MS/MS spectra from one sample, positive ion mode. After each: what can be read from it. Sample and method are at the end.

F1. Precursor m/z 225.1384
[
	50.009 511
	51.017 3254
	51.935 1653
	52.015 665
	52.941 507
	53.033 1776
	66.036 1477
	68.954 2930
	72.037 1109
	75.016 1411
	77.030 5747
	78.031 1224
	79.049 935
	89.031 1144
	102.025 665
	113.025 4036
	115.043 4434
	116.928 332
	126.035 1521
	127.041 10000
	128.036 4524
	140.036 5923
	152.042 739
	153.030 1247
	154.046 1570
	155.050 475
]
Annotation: Likely formula C15H16N2 ([M+H]+, ion C15H17N2+). A better scan would help confirm this. Retention 1.5 min.
Ranked candidates for C15H16N2 [M+H]+: 1-butyl-9H-pyrido[3,4-b]indole, CCCCc1nccc2c1[nH]c1ccccc12 0.21 | 1-(2-methylpropyl)-9H-pyrido[3,4-b]indole, CC(C)Cc1nccc2c1[nH]c1ccccc12 0.15 | other 0.64

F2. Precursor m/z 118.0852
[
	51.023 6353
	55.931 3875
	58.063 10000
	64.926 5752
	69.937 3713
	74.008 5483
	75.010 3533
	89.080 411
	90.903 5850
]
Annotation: Tentative composition C5H12NO2+. Much of the strong signal is not assigned to this ion. Retention 1.7 min.

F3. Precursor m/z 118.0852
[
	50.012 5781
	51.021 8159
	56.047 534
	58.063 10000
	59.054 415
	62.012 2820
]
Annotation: The ion is C5H12NO2+. A better scan would help confirm this. Much of the strong signal is not assigned to this ion. Retention 1.7 min.

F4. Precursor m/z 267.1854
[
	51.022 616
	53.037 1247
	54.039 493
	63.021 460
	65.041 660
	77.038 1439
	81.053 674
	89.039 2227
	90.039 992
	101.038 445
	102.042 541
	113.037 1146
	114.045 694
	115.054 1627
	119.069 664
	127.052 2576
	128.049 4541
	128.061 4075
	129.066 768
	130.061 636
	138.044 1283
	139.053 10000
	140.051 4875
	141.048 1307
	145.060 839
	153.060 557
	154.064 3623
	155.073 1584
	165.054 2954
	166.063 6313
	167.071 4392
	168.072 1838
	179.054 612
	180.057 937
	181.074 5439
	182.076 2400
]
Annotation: Reads as calcium adduct ion (CaC14H29NO+). Retention 1.7 min.

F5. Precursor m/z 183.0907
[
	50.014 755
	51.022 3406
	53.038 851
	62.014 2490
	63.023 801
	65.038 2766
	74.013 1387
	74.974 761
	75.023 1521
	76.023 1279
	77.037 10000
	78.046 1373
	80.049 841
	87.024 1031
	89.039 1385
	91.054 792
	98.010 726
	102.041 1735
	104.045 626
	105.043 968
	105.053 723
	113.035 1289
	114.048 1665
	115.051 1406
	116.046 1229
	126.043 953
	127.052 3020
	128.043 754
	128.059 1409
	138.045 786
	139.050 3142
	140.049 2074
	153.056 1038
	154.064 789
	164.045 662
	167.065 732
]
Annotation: Likely formula C12H10N2 ([M+H]+, ion C12H11N2+). A better scan would help confirm this. Retention 1.8 min.
Peak assignments: 51.022 C4H3+ | 53.038 C4H5+ | 63.023 C5H3+ | 65.038 C5H5+ | 77.037 C6H5+ | 80.049 C5H6N+ | 89.039 C7H5+ loss of C5H6N2 | 91.054 C7H7+ loss of C5H4N2 | 140.049 C10H6N+ loss of C2H5N | 154.064 C11H8N+ loss of CH3N
Ranked candidates for C12H10N2 [M+H]+: 5,10-dihydrophenazine, c1ccc2c(c1)Nc1ccccc1N2 0.07 | 9H-carbazol-3-amine, Nc1ccc2[nH]c3ccccc3c2c1 0.05 | other 0.88

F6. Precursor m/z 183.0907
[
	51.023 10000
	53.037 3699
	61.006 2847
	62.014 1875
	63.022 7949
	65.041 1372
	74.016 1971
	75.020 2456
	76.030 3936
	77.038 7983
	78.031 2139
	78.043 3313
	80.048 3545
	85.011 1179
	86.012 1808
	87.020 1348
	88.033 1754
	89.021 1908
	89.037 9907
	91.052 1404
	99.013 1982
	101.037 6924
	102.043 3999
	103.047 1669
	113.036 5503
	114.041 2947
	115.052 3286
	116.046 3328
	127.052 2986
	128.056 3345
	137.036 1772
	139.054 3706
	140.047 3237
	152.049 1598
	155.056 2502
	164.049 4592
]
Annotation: The ion is C12H11N2+. A better scan would help confirm this. Much of the strong signal is not assigned to this ion. Retention 1.8 min.

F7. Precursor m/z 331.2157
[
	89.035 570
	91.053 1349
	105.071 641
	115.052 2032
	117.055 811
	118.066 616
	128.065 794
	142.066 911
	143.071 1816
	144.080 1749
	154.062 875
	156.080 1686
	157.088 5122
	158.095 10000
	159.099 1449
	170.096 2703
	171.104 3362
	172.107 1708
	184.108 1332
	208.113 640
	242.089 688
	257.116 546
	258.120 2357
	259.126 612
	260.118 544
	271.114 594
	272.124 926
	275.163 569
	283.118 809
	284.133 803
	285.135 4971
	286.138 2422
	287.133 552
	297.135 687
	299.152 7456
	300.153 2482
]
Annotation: Tentatively CN1C(=CC2=[N+](C)c3ccccc3C2(C)C)C(C)(C)c2ccccc21 (C23H27N2, [M]+). Retention 1.8 min.
Peak assignments: 91.053 C7H7+ | 105.071 C8H9+ | 118.066 C8H8N+ | 142.066 C10H8N+ | 144.080 C10H10N+ | 156.080 C11H10N+ | 158.095 C11H12N+ | 170.096 C12H12N+ | 208.113 C15H14N+
Ranked candidates for C23H27N2 [M]+: CN1C(=CC2=[N+](C)c3ccccc3C2(C)C)C(C)(C)c2ccccc21 0.60 | other 0.40

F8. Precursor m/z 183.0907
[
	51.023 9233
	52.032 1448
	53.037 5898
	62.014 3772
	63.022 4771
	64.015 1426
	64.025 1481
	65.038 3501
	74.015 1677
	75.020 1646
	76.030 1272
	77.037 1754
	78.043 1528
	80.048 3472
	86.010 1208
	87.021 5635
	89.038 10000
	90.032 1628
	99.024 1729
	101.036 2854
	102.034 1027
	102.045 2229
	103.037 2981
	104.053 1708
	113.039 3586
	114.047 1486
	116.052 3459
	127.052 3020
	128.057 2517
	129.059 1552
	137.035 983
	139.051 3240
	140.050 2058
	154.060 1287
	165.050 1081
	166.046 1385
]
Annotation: Likely formula C12H10N2 ([M+H]+, ion C12H11N2+). A better scan would help confirm this. Retention 1.8 min.
Peak assignments: 51.023 C4H3+ | 53.037 C4H5+ | 63.022 C5H3+ | 65.038 C5H5+ | 77.037 C6H5+ | 80.048 C5H6N+ | 89.038 C7H5+ loss of C5H6N2 | 90.032 C6H4N+ loss of C6H7N | 102.034 C7H4N+ loss of C5H7N | 113.039 C9H5+ loss of C3H6N2 | 127.052 C10H7+ loss of C2H4N2 | 140.050 C10H6N+ loss of C2H5N
Ranked candidates for C12H10N2 [M+H]+: 5,10-dihydrophenazine, c1ccc2c(c1)Nc1ccccc1N2 0.20 | other 0.80

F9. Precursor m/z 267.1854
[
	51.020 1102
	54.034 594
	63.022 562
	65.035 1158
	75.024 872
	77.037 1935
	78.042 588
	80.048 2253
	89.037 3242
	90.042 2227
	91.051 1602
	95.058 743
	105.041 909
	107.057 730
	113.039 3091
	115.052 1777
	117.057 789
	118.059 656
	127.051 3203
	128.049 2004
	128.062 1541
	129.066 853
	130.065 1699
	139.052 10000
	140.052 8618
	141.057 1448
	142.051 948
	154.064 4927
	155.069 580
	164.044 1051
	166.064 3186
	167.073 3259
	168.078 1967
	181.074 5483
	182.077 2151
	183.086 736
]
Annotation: Reads as calcium adduct ion (CaC14H29NO+). Retention 1.8 min.

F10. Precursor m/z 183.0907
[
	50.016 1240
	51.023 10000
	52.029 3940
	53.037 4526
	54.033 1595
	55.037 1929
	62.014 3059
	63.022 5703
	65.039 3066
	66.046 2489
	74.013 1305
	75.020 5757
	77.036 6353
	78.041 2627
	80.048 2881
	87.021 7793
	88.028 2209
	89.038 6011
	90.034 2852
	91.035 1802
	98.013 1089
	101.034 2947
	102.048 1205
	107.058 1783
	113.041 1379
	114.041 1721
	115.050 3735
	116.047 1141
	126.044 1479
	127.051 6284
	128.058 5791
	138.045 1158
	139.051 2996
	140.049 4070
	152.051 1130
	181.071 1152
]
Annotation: Likely formula C12H10N2 ([M+H]+, ion C12H11N2+). Much of the strong signal is not assigned to this ion. Retention 1.8 min.

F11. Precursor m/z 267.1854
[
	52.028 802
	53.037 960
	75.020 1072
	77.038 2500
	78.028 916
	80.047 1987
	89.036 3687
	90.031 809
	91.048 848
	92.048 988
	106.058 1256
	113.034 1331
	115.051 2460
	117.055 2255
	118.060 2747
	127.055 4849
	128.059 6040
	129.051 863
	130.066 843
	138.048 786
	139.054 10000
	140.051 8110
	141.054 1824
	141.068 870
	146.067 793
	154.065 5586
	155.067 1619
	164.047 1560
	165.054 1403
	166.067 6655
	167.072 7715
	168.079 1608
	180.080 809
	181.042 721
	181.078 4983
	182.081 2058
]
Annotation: Reads as calcium adduct ion (CaC14H29NO+). Retention 1.8 min.

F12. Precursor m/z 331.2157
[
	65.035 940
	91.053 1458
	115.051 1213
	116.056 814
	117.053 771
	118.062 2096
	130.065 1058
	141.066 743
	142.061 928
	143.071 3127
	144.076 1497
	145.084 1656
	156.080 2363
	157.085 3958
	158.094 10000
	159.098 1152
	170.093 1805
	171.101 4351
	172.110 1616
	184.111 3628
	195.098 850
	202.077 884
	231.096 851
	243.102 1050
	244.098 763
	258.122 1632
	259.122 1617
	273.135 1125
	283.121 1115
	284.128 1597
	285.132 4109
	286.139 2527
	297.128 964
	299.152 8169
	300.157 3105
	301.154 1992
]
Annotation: Tentative composition C23H27N2+. A better scan would help confirm this. Much of the strong signal is not assigned to this ion. Retention 1.8 min.

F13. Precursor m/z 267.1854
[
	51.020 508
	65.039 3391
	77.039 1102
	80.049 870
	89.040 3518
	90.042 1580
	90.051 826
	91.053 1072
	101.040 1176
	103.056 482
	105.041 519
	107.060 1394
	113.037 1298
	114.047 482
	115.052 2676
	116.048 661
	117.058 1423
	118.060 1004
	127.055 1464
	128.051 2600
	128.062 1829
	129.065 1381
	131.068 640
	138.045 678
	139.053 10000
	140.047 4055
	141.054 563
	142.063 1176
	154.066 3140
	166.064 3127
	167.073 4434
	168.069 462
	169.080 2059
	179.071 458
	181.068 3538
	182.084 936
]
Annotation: Reads as calcium adduct ion (CaC14H29NO+). Retention 1.8 min.

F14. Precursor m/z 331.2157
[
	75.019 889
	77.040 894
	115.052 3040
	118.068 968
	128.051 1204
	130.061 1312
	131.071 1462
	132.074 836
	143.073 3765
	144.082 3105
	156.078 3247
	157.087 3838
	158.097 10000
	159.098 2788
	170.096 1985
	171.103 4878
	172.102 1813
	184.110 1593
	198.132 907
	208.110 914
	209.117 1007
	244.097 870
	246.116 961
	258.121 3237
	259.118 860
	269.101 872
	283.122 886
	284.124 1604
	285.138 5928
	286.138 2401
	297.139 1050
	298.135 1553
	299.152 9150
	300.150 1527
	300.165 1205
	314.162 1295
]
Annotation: Tentatively CN1C(=CC2=[N+](C)c3ccccc3C2(C)C)C(C)(C)c2ccccc21 (C23H27N2, [M]+). Much of the strong signal is not assigned to this ion. Retention 1.8 min.

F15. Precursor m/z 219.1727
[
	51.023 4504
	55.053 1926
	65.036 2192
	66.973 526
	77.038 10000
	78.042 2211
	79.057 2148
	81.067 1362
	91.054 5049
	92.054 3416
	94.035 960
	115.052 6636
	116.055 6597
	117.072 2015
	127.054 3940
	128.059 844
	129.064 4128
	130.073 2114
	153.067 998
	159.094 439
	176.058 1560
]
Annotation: The ion is C15H23O+. A better scan would help confirm this. Much of the strong signal is not assigned to this ion. Retention 1.8 min.

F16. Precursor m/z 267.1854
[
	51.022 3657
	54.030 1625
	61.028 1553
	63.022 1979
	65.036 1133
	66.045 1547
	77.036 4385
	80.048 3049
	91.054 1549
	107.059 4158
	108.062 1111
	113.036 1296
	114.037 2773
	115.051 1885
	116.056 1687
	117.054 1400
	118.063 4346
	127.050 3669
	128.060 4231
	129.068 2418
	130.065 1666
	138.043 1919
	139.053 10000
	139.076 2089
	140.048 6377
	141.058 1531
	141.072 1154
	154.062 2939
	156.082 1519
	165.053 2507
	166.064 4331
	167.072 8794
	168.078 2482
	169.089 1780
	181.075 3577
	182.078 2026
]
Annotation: Tentative composition C18H23N2+. Retention 1.8 min.
Peak assignments: 51.022 C4H3+ | 63.022 C5H3+ | 80.048 C5H6N+ | 91.054 C7H7+ | 107.059 C6H7N2+ | 118.063 C8H8N+ | 129.068 C10H9+ | 130.065 C9H8N+ | 139.053 C11H7+ | 140.048 C10H6N+ | 156.082 C11H10N+ | 166.064 C12H8N+ | 181.075 C12H9N2+ loss of C6H14
Ranked candidates for C18H22N2 [M+H]+: CC(C)CC(C)N=C1C=CC(=Nc2ccccc2)C=C1 0.43 | 1-N-hexyl-4-N-phenylcyclohexa-2,5-diene-1,4-diimine, CCCCCCN=C1C=CC(=Nc2ccccc2)C=C1 0.06 | other 0.51

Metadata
Sample origin: Antarctic bacteria
Mass spectrometer: Agilent QTOF
This injection: treatment: lipopolysaccharide (LPS); medium: ISP4
Data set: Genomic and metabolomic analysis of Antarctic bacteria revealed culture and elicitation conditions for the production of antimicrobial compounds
